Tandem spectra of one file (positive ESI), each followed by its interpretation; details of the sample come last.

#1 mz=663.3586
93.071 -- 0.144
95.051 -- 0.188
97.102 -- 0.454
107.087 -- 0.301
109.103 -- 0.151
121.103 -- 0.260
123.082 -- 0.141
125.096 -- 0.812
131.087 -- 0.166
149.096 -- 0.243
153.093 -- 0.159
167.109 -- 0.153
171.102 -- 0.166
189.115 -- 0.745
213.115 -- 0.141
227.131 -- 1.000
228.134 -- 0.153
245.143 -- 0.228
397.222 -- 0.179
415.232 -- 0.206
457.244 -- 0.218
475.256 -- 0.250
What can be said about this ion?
Composition C32H55O14+; not identified further. This ion alone may not settle the call. Some main peaks are unassigned, so the spectrum may be mixed. Observed at 4.5 min.

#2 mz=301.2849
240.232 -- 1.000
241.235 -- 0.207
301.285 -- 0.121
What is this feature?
[M+H]+ of C17H36N2O2; probably lauramidopropyl dimethylamine oxide, CCCCCCCCCCCC(=O)NCCC[N+](C)(C)[O-] or a near isomer. Class: Fatty Acyls. Estimated probability 0.76. Observed at 4.5 min.
Candidates for C17H36N2O2 [M+H]+, with the chance of each: lauramidopropyl dimethylamine oxide, CCCCCCCCCCCC(=O)NCCC[N+](C)(C)[O-]: 0.76; not listed: 0.24
Annotated peaks: 301.285: precursor; 240.232: C15H30NO+ loss of C2H7NO

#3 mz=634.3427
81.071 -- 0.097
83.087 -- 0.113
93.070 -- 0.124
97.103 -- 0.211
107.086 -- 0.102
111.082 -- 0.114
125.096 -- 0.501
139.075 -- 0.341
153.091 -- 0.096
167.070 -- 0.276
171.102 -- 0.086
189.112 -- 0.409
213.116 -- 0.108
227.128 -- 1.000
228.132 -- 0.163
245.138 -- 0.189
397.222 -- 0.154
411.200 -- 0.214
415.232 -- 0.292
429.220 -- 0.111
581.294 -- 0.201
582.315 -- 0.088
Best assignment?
Tentative composition C30H52NO13+. Estimated probability 0.69. Observed at 4.5 min.
Annotated peaks: 581.294: C30H45O11+ loss of 2 H2O + NH3; 415.232: C21H35O8+; 397.222: C21H33O7+; 245.138: C12H21O5+; 227.128: C12H19O4+; 213.116: C14H15NO+•; 189.112: C9H17O4+; 171.102: C9H15O3+; 167.070: C9H11O3+; 153.091: C9H13O2+; 139.075: C8H11O2+; 107.086: C8H11+; 93.070: C7H9+; 81.071: C6H9+

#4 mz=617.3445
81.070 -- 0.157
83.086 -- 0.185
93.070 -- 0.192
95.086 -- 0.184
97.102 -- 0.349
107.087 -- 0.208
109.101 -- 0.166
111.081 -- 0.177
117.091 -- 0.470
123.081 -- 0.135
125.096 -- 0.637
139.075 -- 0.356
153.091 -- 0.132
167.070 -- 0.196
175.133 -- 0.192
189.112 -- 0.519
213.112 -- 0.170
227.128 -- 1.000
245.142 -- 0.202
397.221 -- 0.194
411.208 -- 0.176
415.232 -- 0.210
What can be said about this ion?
Small ions: 117.091 C6H13O2+, 111.081 C7H11O+, 109.101 C8H13+, 97.102 C7H13+, 95.086 C7H11+, 93.070 C7H9+, 83.086 C6H11+, 81.070 C6H9+. Observed at 4.5 min.

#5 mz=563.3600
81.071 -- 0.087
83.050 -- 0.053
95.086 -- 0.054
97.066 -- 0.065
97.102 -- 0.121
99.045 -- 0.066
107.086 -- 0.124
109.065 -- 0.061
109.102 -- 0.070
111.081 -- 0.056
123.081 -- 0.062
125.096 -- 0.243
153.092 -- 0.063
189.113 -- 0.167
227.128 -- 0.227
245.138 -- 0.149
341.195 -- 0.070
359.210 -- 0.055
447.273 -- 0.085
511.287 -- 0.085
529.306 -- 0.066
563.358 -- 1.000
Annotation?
Small ions: 109.102 C8H13+, 109.065 C7H9O+, 107.086 C8H11+, 99.045 C5H7O2+, 97.102 C7H13+, 81.071 C6H9+. Observed at 4.5 min.

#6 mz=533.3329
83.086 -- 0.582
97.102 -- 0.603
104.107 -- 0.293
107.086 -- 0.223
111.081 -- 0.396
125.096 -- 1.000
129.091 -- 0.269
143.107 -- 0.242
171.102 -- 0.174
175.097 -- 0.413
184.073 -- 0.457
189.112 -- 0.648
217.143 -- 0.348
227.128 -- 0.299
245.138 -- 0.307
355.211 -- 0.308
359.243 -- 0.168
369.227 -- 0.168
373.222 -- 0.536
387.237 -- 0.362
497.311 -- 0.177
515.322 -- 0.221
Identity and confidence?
Neutral losses: 2 H2O to 497.311. Small ions: 143.107 C8H15O2+, 129.091 C7H13O2+, 111.081 C7H11O+, 107.086 C8H11+, 104.107 C5H14NO+, 97.102 C7H13+, 83.086 C6H11+. Commonly read as 104.107 (choline), though other structures fit. Candidate ion formulas, none certain: C28H45N4O6+ (score 0.14, explains 100%). Observed at 4.5 min.

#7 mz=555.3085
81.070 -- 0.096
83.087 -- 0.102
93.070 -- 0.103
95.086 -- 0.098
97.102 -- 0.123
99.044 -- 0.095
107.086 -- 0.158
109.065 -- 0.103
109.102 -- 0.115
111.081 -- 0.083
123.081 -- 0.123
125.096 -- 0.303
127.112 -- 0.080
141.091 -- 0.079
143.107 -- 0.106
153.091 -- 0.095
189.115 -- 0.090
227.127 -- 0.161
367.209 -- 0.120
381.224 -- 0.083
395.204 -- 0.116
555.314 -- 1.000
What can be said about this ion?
Small ions: 143.107 C8H15O2+, 141.091 C8H13O2+, 127.112 C8H15O+, 111.081 C7H11O+, 109.102 C8H13+, 109.065 C7H9O+, 107.086 C8H11+, 99.044 C5H7O2+, 97.102 C7H13+, 95.086 C7H11+, 93.070 C7H9+, 81.070 C6H9+. Observed at 4.5 min.

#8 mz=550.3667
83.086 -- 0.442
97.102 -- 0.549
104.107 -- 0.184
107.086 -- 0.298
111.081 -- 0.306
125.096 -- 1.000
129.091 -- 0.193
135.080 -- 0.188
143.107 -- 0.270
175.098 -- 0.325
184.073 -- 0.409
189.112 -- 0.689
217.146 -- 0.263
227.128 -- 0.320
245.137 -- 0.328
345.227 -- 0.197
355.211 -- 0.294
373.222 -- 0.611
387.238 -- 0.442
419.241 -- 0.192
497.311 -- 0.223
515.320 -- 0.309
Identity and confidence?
Small ions: 143.107 C8H15O2+, 129.091 C7H13O2+, 111.081 C7H11O+, 107.086 C8H11+, 104.107 C5H14NO+, 97.102 C7H13+, 83.086 C6H11+. Commonly read as 104.107 (choline), though other structures fit. Observed at 4.5 min.

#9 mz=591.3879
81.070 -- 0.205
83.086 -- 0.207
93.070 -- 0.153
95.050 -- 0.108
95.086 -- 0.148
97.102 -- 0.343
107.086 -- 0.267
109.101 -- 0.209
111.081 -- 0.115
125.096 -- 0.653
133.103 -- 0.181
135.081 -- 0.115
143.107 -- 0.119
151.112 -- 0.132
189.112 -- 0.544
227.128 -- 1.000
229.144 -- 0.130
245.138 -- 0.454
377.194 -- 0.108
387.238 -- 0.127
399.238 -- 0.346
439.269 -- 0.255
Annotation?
Candidate ion formulas, none certain: C34H55O8+ (score 0.75, explains 96%). Top candidate: [M+H]+ of C34H54O8. Under C34H55O8+: fragment formulas: 439.269 C24H39O7+, 399.238 C21H35O7+, 387.238 C20H35O7+, 245.138 C12H21O5+, 229.144 C12H21O4+, 227.128 C12H19O4+, 189.112 C9H17O4+, 151.112 C10H15O+, 143.107 C8H15O2+, 111.081 C7H11O+, 109.101 C8H13+, 107.086 C8H11+, 97.102 C7H13+, 95.086 C7H11+, 95.050 C6H7O+, 93.070 C7H9+, 83.086 C6H11+, 81.070 C6H9+. Observed at 4.5 min.

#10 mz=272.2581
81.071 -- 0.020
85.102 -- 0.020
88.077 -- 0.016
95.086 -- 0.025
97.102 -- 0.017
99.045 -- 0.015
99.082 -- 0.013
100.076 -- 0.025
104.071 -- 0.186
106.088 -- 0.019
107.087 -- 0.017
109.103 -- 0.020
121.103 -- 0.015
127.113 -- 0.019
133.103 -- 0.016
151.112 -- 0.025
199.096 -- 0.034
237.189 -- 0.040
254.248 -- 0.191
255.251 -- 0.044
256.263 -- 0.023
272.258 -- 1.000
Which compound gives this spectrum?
Tentative composition C16H34NO2+. This scan alone may not settle the call. Estimated probability 0.78. Observed at 4.5 min.
Annotated peaks: 272.258: precursor; 254.248: C16H32NO+ loss of H2O; 104.071: C4H10NO2+ loss of C12H24; 100.076: C5H10NO+ loss of C11H24O; 95.086: C7H11+ loss of C9H23NO2

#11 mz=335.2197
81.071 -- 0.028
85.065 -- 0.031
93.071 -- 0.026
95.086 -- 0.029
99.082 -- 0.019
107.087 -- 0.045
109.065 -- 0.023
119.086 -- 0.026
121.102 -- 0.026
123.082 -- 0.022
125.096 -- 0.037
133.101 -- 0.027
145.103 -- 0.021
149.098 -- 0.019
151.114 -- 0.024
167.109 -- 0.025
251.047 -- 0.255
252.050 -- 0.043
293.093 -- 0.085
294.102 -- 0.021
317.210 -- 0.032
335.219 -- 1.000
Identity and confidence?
Composition C18H32NaO4+; not identified further. This ion alone may not settle the call. Observed at 4.5 min.

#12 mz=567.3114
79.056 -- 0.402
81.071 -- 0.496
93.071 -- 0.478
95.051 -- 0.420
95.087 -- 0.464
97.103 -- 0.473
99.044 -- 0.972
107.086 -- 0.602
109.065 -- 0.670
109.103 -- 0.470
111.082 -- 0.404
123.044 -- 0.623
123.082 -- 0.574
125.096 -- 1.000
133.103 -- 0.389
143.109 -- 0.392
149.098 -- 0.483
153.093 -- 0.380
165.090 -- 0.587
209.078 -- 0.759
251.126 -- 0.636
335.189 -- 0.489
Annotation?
Small ions: 109.065 C7H9O+, 107.086 C8H11+, 99.044 C5H7O2+. Observed at 4.5 min.

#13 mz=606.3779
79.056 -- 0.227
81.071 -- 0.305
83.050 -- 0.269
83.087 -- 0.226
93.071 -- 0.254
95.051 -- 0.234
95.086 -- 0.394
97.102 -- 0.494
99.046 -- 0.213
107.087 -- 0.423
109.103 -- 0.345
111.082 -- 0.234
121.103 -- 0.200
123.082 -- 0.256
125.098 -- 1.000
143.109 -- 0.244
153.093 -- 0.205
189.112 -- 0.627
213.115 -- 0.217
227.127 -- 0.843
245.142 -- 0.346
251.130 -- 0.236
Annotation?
Small ions: 97.102 C7H13+, 95.086 C7H11+. Observed at 4.6 min.

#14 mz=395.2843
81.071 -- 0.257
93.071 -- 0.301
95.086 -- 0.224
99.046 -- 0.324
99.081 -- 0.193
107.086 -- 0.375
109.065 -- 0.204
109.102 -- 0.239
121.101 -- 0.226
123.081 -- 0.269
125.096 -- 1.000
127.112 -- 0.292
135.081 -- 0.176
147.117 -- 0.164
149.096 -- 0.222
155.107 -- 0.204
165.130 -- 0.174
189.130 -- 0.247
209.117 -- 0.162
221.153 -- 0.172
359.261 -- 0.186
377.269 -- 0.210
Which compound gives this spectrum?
Small ions: 155.107 C9H15O2+, 149.096 C10H13O+, 147.117 C11H15+, 127.112 C8H15O+, 121.101 C9H13+, 109.102 C8H13+, 109.065 C7H9O+, 107.086 C8H11+, 99.081 C6H11O+, 95.086 C7H11+. Observed at 4.6 min.

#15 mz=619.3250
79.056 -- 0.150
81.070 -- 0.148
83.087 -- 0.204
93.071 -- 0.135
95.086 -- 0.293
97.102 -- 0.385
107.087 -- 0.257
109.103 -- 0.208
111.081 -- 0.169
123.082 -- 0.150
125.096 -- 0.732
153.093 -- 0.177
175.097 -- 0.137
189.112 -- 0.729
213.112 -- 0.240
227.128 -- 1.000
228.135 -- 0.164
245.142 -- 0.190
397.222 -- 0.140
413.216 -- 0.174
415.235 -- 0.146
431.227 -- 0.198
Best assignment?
Small ions: 111.081 C7H11O+, 97.102 C7H13+, 95.086 C7H11+, 81.070 C6H9+. Observed at 4.6 min.

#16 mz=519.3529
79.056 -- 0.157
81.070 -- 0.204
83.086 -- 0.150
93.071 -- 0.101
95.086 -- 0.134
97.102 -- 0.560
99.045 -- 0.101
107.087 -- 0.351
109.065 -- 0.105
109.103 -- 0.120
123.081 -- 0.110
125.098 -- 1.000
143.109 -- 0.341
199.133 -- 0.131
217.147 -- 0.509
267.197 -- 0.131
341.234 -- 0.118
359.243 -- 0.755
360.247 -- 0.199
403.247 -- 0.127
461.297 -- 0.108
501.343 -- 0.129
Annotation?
Tentative composition C27H51O9+. Observed at 4.6 min.

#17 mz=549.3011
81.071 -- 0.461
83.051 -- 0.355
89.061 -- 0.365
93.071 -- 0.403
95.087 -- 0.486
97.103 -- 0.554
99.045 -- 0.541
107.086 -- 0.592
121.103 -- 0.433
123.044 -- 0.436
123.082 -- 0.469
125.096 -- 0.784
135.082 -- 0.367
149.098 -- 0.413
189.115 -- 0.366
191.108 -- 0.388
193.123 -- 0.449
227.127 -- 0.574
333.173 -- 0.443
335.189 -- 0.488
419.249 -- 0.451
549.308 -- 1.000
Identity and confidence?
Tentative composition C28H46NaO9+. This ion alone may not settle the call. Observed at 4.6 min.

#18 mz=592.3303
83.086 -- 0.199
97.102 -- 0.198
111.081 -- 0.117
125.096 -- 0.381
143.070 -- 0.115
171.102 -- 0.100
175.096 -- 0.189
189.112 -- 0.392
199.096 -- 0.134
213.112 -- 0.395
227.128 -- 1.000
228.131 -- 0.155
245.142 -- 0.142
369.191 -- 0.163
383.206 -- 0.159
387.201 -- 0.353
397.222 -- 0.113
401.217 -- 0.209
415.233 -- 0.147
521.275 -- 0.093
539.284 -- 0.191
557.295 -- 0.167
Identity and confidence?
Tentative composition C28H50NO12+. Observed at 4.6 min.
Annotated peaks: 557.295: C28H45O11+ loss of H2O + NH3; 539.284: C28H43O10+ loss of 2 H2O + NH3; 521.275: C28H41O9+ loss of H9NO3; 415.233: C21H35O8+ loss of C7H15NO4; 401.217: C20H33O8+ loss of C8H17NO4; 397.222: C21H33O7+ loss of C7H17NO5; 387.201: C19H31O8+; 383.206: C20H31O7+; 369.191: C19H29O7+; 245.142: C15H19NO2+•; 227.128: C12H19O4+; 213.112: C11H17O4+; 199.096: C10H15O4+; 189.112: C9H17O4+; 175.096: C8H15O4+; 171.102: C9H15O3+; 143.070: C7H11O3+; 111.081: C7H11O+; 97.102: C7H13+; 83.086: C6H11+

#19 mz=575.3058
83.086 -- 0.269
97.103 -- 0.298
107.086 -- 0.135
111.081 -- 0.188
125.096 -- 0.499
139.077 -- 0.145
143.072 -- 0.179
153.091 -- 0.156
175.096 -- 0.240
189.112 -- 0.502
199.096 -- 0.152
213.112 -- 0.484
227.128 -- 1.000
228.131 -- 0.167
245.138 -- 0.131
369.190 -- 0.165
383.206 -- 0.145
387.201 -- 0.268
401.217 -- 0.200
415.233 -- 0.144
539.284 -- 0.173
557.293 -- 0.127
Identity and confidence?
Tentative composition C28H47O12+. Observed at 4.6 min.
Annotated peaks: 539.284: C28H43O10+ loss of 2 H2O; 415.233: C21H35O8+ loss of C7H12O4; 401.217: C20H33O8+ loss of C8H14O4; 387.201: C19H31O8+ loss of C9H16O4; 383.206: C20H31O7+ loss of C8H16O5; 369.190: C19H29O7+; 245.138: C12H21O5+; 227.128: C12H19O4+; 213.112: C11H17O4+; 199.096: C10H15O4+; 189.112: C9H17O4+; 175.096: C8H15O4+; 153.091: C9H13O2+; 111.081: C7H11O+; 107.086: C8H11+; 83.086: C6H11+

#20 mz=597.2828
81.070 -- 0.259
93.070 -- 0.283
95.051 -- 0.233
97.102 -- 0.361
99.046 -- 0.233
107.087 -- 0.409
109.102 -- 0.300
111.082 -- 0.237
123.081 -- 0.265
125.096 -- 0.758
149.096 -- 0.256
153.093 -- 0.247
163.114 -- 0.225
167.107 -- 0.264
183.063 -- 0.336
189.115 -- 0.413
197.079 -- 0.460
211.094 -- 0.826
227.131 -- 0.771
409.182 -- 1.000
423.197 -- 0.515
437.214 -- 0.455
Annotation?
Small ions: 149.096 C10H13O+, 109.102 C8H13+, 97.102 C7H13+, 93.070 C7H9+, 81.070 C6H9+. Observed at 4.6 min.

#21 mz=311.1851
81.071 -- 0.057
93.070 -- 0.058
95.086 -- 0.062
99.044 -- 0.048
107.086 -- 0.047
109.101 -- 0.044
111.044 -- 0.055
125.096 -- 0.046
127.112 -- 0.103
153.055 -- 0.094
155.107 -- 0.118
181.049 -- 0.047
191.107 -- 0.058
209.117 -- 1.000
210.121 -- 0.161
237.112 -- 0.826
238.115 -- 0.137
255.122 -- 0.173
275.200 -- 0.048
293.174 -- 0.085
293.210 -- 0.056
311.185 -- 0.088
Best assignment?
Likely formula C17H26O5 ([M+H]+, ion C17H27O5+). Estimated probability 0.89. Observed at 4.6 min.
Annotated peaks: 311.185: precursor; 293.174: C17H25O4+ loss of H2O; 255.122: C13H19O5+ loss of C4H8; 237.112: C13H17O4+ loss of C4H10O; 209.117: C12H17O3+ loss of C5H10O2; 191.107: C12H15O2+ loss of C5H12O3; 181.049: C9H9O4+ loss of C8H18O; 155.107: C9H15O2+ loss of C8H12O3; 153.055: C8H9O3+ loss of C9H18O2; 127.112: C8H15O+ loss of C9H12O4; 111.044: C6H7O2+; 109.101: C8H13+; 107.086: C8H11+; 99.044: C5H7O2+; 95.086: C7H11+; 93.070: C7H9+; 81.071: C6H9+

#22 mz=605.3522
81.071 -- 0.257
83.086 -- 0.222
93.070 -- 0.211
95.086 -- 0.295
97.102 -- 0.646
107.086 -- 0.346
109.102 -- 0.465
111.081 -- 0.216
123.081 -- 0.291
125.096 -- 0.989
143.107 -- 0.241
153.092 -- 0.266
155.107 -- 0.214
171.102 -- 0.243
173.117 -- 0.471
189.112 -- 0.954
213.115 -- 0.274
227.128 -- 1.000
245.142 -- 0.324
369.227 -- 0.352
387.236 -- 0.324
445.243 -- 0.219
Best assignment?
Tentative composition C30H53O12+. Estimated probability 0.51. Observed at 4.6 min.
Annotated peaks: 445.243: C22H37O9+ loss of C8H16O3; 369.227: C20H33O6+; 227.128: C12H19O4+; 189.112: C9H17O4+; 173.117: C9H17O3+; 171.102: C9H15O3+; 155.107: C9H15O2+; 153.092: C9H13O2+; 143.107: C8H15O2+; 111.081: C7H11O+; 109.102: C8H13+; 107.086: C8H11+; 97.102: C7H13+; 95.086: C7H11+; 93.070: C7H9+; 83.086: C6H11+; 81.071: C6H9+

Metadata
Organism or sample type: Homo sapiens
Acquired on: Q Exactive
Preparation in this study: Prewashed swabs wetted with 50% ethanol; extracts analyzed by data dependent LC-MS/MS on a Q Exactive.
Material: skin and surface swab
Extract: 50% ethanol swab
Title: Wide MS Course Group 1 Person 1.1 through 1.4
